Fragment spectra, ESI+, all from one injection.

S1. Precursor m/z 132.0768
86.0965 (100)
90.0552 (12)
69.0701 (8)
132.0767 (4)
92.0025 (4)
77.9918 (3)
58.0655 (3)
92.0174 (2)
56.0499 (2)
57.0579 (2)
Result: The ion is C4H10N3O2+. Much of the strong signal is not assigned to this ion. The spectrum may be mixed. RT 30.3 min. Energy setting: 53.

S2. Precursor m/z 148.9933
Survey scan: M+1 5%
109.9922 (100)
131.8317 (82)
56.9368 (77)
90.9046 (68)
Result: Reads as inorganic or metal-containing ion. Estimated probability 0.65. RT 29.1 min. Energy setting: 53.

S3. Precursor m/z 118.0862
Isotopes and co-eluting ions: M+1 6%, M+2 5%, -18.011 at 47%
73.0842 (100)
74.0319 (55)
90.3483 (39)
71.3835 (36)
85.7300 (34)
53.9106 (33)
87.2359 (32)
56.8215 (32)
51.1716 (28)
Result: Tentative composition C5H12NO2+. This scan alone may not settle the call. Much of the strong signal is not assigned to this ion. RT 32.3 min. Energy setting: 53.

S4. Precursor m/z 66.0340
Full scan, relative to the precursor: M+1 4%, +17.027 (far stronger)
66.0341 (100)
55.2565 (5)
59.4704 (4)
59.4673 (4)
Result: Tentative composition C4H4N+. Another ion of the same compound would help confirm this. RT 29.9 min. Energy setting: 53.

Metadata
Mass spectrometer: Thermo Q Exactive Orbitrap
Run type: pooled QC
Sample: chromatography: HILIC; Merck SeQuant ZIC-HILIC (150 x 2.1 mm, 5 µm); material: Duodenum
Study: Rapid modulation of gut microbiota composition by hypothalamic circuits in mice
